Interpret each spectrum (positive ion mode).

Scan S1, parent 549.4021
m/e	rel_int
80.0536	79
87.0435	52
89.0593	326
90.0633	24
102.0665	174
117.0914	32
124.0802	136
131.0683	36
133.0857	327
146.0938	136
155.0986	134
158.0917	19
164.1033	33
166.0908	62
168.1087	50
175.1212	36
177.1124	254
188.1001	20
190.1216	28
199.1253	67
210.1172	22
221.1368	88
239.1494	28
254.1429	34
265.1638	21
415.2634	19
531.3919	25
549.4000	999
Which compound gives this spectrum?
By mass alone: 158.0917 C6H12N3O2+, 133.0857 C6H13O3+, 89.0593 C4H9O2+, 87.0435 C4H7O2+. Often a marker: 133.0857 (polyethylene glycol unit), 89.0593 (polyethylene glycol unit); isomers are possible. No formula scored well. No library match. Elutes at 269 s.

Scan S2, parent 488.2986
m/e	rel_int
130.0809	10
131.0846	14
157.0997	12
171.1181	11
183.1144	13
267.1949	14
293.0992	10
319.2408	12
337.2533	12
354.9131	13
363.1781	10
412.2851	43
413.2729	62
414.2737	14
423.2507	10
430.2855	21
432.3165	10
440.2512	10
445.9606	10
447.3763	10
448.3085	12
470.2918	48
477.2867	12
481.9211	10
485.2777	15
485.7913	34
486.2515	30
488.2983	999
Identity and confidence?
[M+Na]+ of C26H43NO6; a weak lead is glycocholic acid, CC(CCC(=O)NCC(=O)O)C1CCC2C3C(O)CC4CC(O)CCC4(C)C3CC(O)C12C or something close to it. Elutes at 264 s.

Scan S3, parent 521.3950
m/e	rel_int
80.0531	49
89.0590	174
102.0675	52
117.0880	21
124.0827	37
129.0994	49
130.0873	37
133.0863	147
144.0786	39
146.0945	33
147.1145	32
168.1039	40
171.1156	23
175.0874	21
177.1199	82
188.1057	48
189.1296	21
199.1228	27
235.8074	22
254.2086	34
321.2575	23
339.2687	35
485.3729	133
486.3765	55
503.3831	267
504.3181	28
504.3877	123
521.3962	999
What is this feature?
Ion C30H53N2O5+, likely [M+H]+ of C30H52N2O5; structure open. Elutes at 267 s.
Annotated peaks: 171.1156 = C13H15+ | 188.1057 = C12H14NO+ | 199.1228 = C13H15N2+ | 485.3729 = C30H49N2O3+ | 503.3831 = C30H51N2O4+ | 521.3962 = C30H53N2O5+ precursor

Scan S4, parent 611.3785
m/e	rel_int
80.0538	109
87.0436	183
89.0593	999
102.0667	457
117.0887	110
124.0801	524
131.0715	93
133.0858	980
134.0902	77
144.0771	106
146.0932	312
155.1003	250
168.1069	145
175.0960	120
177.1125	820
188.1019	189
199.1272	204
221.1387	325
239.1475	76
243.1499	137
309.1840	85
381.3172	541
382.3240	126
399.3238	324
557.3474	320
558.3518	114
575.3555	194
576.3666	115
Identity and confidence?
Ion formula probably C33H55O10+. A better scan would help confirm this. Elutes at 273 s.
Annotated peaks: 87.0436 = C4H7O2+ | 89.0593 = C4H9O2+ | 133.0858 = C6H13O3+ | 175.0960 = C8H15O4+ | 177.1125 = C8H17O4+ | 221.1387 = C10H21O5+ | 239.1475 = C10H23O6+ | 309.1840 = C21H25O2+ | 399.3238 = C27H43O2+ | 557.3474 = C33H49O7+ | 575.3555 = C33H51O8+

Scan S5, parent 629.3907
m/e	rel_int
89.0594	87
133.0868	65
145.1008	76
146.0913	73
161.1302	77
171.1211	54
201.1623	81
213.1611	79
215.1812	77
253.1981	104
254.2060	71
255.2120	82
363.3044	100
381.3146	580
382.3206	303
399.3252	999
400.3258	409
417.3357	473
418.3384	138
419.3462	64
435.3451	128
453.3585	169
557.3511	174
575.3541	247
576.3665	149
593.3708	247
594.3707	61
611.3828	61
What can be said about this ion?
Ion C33H57O11+, likely [M+H]+ of C33H56O11; structure open. Elutes at 271 s.

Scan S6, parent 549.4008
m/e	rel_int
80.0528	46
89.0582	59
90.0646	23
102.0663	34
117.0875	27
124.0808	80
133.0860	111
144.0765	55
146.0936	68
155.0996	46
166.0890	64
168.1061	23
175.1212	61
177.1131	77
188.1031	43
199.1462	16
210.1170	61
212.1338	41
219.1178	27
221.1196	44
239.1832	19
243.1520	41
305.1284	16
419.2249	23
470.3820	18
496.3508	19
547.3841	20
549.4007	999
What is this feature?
By mass alone: 144.0765 C5H10N3O2+, 133.0860 C6H13O3+, 102.0663 C3H8N3O+. Often a marker: 133.0860 (polyethylene glycol unit); isomers are possible. No formula scored well. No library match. Elutes at 268 s.

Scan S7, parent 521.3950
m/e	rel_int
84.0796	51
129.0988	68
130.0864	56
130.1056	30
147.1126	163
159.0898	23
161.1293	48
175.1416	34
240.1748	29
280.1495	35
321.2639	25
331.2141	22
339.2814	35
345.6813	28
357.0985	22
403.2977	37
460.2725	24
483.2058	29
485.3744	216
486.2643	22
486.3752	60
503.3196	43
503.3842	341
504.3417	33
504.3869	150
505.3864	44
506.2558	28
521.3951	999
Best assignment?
[M+H]+ of C30H52N2O5; a weak lead is Lys-DCA, CC(CCC(=O)NC(CCCCN)C(=O)O)C1CCC2C3CCC4CC(O)CCC4(C)C3CC(O)C12C or something close to it. Elutes at 264 s.

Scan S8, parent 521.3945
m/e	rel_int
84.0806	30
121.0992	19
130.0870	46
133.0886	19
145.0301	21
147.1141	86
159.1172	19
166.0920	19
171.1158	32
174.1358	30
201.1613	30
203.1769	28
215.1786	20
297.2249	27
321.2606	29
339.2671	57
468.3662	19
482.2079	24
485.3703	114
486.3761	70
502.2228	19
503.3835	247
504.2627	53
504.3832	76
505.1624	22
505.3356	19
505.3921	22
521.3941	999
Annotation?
[M+H]+ of C30H52N2O5; a weak lead is Lys-DCA, CC(CCC(=O)NC(CCCCN)C(=O)O)C1CCC2C3CCC4CC(O)CCC4(C)C3CC(O)C12C or something close to it. Elutes at 266 s.

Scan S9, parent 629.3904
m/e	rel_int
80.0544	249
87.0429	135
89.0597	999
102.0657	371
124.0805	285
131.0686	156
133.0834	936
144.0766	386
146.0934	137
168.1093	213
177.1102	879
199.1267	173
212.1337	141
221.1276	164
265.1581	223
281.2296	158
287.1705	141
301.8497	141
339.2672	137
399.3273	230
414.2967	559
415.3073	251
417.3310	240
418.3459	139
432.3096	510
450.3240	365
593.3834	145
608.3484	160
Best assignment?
Composition C33H57O11+; not identified further. A better scan would help confirm this. Some main peaks are unassigned, so the spectrum may be mixed. Elutes at 267 s.

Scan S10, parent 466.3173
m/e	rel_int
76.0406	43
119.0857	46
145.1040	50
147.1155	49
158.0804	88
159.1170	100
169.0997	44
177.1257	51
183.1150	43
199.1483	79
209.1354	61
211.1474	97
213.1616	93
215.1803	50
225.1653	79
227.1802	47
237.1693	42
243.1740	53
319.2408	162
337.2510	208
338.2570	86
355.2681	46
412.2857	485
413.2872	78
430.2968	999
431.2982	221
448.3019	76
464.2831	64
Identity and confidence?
Composition C26H44NO6+; not identified further. A better scan would help confirm this. Elutes at 263 s.

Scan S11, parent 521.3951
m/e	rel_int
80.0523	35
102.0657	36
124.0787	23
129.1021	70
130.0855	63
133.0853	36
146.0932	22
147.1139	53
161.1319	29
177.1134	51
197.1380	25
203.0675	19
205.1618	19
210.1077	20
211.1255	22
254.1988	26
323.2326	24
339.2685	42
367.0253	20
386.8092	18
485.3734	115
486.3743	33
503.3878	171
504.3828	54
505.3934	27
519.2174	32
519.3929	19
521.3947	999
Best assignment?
Ion C30H53N2O5+, likely [M+H]+ of C30H52N2O5; structure open. Elutes at 266 s.

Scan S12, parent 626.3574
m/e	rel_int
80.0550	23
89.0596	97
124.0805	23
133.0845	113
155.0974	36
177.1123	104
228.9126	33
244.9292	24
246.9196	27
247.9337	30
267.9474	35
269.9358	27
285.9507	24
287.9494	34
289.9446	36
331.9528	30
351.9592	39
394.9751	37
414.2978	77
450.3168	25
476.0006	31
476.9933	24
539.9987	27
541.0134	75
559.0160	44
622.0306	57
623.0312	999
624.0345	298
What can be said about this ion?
Ion formula probably C29H56NO11S+. This spectrum alone may not be enough to confirm it. Some main peaks are unassigned, so the spectrum may be mixed. Elutes at 268 s.

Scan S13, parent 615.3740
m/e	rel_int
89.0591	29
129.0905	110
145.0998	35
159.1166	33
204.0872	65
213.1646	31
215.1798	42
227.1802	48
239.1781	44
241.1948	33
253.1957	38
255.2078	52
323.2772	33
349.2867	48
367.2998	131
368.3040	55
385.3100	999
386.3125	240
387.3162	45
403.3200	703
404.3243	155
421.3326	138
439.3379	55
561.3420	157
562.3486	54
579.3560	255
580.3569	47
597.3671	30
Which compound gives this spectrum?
Ion C32H55O11+, likely [M+H]+ of C32H54O11; structure open. Likely class: Steroids and steroid derivatives. A better scan would help confirm this. Elutes at 262 s.
Annotated peaks: 129.0905 = C7H13O2+ | 215.1798 = C16H23+ | 239.1781 = C18H23+ | 385.3100 = C26H41O2+ | 403.3200 = C26H43O3+ | 561.3420 = C32H49O8+

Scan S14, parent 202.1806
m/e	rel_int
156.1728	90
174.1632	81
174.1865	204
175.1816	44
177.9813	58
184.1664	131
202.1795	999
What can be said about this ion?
Composition C11H24NO2+; not identified further. A better scan would help confirm this. Elutes at 272 s.

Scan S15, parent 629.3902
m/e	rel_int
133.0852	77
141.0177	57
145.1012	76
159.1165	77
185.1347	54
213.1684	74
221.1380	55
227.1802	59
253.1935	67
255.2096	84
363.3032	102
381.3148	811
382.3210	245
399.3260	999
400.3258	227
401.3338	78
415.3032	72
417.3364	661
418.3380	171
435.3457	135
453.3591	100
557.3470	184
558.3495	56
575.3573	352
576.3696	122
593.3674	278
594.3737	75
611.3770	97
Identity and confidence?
Ion C33H57O11+, likely [M+H]+ of C33H56O11; structure open. Likely class: Steroids and steroid derivatives. Elutes at 272 s.
Annotated peaks: 133.0852 = C6H13O3+ | 141.0177 = C6H5O4+ | 145.1012 = C11H13+ | 159.1165 = C12H15+ | 221.1380 = C10H21O5+ | 255.2096 = C19H27+ | 399.3260 = C27H43O2+ | 417.3364 = C27H45O3+ | 435.3457 = C27H47O4+ | 557.3470 = C33H49O7+ | 575.3573 = C33H51O8+ | 593.3674 = C33H53O9+ | 611.3770 = C33H55O10+

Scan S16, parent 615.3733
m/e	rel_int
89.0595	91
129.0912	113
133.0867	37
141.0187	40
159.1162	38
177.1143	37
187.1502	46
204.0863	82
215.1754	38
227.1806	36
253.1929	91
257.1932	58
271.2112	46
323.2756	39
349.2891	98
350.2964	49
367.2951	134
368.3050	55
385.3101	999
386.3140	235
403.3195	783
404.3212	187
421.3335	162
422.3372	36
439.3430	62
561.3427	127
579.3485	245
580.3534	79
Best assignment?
Ion C32H55O11+, likely [M+H]+ of C32H54O11; structure open. Likely class: Steroids and steroid derivatives. A better scan would help confirm this. Elutes at 263 s.
Annotated peaks: 89.0595 = C4H9O2+ | 129.0912 = C7H13O2+ | 141.0187 = C6H5O4+ | 385.3101 = C26H41O2+ | 403.3195 = C26H43O3+ | 561.3427 = C32H49O8+

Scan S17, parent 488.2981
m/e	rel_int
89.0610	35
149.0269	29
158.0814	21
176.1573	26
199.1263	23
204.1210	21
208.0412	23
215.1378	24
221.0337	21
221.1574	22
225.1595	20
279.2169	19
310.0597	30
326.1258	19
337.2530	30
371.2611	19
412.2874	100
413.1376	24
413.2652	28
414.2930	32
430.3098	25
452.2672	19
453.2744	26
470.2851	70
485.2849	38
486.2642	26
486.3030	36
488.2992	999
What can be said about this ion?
Ion formula probably C26H43NNaO6+. Elutes at 266 s.

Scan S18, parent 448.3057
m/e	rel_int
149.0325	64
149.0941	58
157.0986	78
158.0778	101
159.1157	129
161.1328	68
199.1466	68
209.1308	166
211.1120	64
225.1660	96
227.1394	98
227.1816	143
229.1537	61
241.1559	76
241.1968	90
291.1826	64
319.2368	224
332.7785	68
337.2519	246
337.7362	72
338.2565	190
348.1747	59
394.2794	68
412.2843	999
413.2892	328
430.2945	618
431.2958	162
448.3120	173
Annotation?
[M+H-H2O]+ of C26H43NO6; a weak lead is glycocholic acid, CC(CCC(=O)NCC(=O)O)C1CCC2C3C(O)CC4CC(O)CCC4(C)C3CC(O)C12C or something close to it. A better scan would help confirm this. Elutes at 264 s.
Annotated peaks: 159.1157 = C12H15+ | 161.1328 = C12H17+ | 211.1120 = C15H15O+ | 337.2519 = C24H33O+ | 412.2843 = C26H38NO3+ | 430.2945 = C26H40NO4+

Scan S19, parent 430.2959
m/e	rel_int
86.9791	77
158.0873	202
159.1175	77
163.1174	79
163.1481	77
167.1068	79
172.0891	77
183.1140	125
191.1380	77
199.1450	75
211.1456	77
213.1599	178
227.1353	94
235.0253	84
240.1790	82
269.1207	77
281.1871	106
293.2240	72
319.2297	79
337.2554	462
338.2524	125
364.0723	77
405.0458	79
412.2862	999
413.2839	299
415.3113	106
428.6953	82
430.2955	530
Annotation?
Ion formula probably C26H40NO4+. Elutes at 266 s.

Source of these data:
Sample origin: Homo sapiens
Instrument: maXis
Study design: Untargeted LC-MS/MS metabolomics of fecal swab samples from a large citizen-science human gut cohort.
Material: feces
Clinical group: unhealthy (not otherwise specified)
Extract: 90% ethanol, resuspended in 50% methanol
Data set: AmericanGut3K dataset
